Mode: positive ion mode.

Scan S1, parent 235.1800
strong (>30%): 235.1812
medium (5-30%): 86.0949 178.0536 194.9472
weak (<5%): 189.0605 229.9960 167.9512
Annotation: Composition C14H23N2O+; not identified further. This scan alone may not settle the call. RT = 301 s

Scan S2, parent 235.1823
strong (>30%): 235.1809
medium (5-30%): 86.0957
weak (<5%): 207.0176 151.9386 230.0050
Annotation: Likely formula C14H22N2O ([M+H]+, ion C14H23N2O+). This scan alone may not settle the call. RT = 326 s.
Peak assignments: 86.0957 C5H12N+; 235.1809 C14H23N2O+ precursor

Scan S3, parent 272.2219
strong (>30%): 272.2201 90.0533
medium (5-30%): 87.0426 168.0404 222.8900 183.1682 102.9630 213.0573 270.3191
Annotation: Composition C15H30NO3+; not identified further. This scan alone may not settle the call. RT = 346 s

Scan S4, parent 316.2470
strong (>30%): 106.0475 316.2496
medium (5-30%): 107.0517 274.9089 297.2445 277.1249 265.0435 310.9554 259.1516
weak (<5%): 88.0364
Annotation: Best ion formula, uncertain: C17H34NO4+. Much of the strong signal is not assigned to this ion. RT = 351 s

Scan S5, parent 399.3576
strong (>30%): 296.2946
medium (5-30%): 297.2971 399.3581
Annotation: [M+H]+ of C23H46N2O3; probably pendecamaine, CCCCCCCCCCCCCCCC(=O)NCCC[N+](C)(C)CC(=O)[O-] or a near isomer. This scan alone may not settle the call. RT = 352 s.
Peak assignments: 296.2946 C19H38NO+; 399.3581 C23H47N2O3+ precursor
Possible structures for C23H46N2O3 [M+H]+ (probability): 0.75 pendecamaine, CCCCCCCCCCCCCCCC(=O)NCCC[N+](C)(C)CC(=O)[O-]; 0.25 something else

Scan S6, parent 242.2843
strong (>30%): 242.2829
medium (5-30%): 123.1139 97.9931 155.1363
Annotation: Composition C16H36N+; not identified further. RT = 353 s

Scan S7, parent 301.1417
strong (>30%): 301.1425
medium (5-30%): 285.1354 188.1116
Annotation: Composition C16H22NaO4+; not identified further. Another ion of the same compound would help confirm this. RT = 374 s

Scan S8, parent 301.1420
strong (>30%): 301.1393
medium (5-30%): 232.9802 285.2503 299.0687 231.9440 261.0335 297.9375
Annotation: Best ion formula, uncertain: C16H22NaO4+. This scan alone may not settle the call. RT = 376 s

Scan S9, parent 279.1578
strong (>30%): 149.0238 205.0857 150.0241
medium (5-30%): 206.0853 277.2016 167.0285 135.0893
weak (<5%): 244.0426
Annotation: Likely formula C16H22O4 ([M+H]+, ion C16H23O4+). Likely class: Benzene and substituted derivatives. This scan alone may not settle the call. RT = 377 s.
Peak assignments: 149.0238 C8H5O3+; 205.0857 C12H13O3+
Possible structures for C16H22O4 [M+H]+ (probability): 0.30 Dibutyl phthalate, CCCCOC(=O)c1ccccc1C(=O)OCCCC; 0.03 Diisobutyl phthalate, CC(C)COC(=O)c1ccccc1C(=O)OCC(C)C; 0.67 something else

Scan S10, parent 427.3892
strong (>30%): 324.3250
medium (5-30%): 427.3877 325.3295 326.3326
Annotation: Tentatively carboxymethyl-dimethyl-[3-(octadecanoylamino)propyl]azanium, CCCCCCCCCCCCCCCCCC(=O)NCCC[N+](C)(C)CC(=O)[O-] or a related isomer (C25H50N2O3, [M+H]+). This scan alone may not settle the call. RT = 385 s.
Peak assignments: 324.3250 C21H42NO+; 427.3877 C25H51N2O3+ precursor
Possible structures for C25H50N2O3 [M+H]+ (probability): 0.55 carboxymethyl-dimethyl-[3-(octadecanoylamino)propyl]azanium, CCCCCCCCCCCCCCCCCC(=O)NCCC[N+](C)(C)CC(=O)[O-]; 0.04 CC(C)CCCCCCCCCCCCCCC(=O)NCCC[N+](C)(C)CC(=O)[O-]; 0.41 something else

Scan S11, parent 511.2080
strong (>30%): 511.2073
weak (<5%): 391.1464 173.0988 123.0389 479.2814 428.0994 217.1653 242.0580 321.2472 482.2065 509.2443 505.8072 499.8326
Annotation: Composition C30H32NaO6+; not identified further. Another ion of the same compound would help confirm this. RT = 412 s

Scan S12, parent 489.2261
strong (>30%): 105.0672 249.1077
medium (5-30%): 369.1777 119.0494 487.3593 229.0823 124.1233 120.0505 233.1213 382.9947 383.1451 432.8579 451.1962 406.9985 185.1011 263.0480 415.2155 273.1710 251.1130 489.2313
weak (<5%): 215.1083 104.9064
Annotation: Best ion formula, uncertain: C30H33O6+. Another ion of the same compound would help confirm this. Much of the strong signal is not assigned to this ion. RT = 412 s

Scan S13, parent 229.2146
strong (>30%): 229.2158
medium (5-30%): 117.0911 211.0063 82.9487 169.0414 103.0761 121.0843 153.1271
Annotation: Composition C14H29O2+; not identified further. This scan alone may not settle the call. RT = 415 s

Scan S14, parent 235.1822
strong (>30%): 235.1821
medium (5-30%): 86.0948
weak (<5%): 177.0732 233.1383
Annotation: Best ion formula, uncertain: C14H23N2O+. This scan alone may not settle the call. RT = 425 s

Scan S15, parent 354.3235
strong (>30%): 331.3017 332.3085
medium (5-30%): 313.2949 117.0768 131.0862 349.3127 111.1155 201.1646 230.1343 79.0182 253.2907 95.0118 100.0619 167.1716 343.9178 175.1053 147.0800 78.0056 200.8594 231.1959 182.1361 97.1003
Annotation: Small ions: 131.0862 C10H11+, 111.1155 C8H15+, 97.1003 C7H13+, 79.0182 C5H3O+. RT = 440 s

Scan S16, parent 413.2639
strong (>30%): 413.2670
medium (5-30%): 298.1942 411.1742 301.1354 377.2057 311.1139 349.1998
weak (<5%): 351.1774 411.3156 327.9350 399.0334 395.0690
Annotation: Composition C24H38NaO4+; not identified further. This scan alone may not settle the call. RT = 493 s

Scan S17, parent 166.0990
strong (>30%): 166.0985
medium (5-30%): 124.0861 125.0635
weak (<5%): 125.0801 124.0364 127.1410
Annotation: Best ion formula, uncertain: C6H17NO2P+. This scan alone may not settle the call. RT = 496 s

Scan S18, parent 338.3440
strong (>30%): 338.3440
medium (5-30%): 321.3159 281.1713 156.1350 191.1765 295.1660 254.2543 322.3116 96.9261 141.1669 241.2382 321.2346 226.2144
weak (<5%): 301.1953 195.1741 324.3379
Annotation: Composition C22H44NO+; not identified further. This scan alone may not settle the call. RT = 497 s

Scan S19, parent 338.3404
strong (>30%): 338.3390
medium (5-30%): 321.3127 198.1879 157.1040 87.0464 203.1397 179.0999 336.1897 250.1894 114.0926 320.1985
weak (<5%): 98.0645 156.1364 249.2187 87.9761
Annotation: Best ion formula, uncertain: C22H44NO+. RT = 497 s

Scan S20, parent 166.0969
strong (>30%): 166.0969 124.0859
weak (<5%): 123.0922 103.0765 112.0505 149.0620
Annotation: Best ion formula, uncertain: C8H12N3O+. RT = 513 s.
Peak assignments: 112.0505 C4H6N3O+; 123.0922 C7H11N2+; 124.0859 C6H10N3+; 166.0969 C8H12N3O+ precursor

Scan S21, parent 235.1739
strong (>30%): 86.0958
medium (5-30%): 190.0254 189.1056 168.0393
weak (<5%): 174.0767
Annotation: Small ions: 86.0958 C5H12N+. Often a marker: 86.0958 (leucine or isoleucine immonium); isomers are possible. RT = 517 s

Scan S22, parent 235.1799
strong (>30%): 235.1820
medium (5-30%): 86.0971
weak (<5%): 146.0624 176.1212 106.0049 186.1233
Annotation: Likely formula C14H22N2O ([M+H]+, ion C14H23N2O+). RT = 552 s.
Peak assignments: 86.0971 C5H12N+; 235.1820 C14H23N2O+ precursor

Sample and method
Mass spectrometer: maXis
Sample metadata: run type: blank
Title: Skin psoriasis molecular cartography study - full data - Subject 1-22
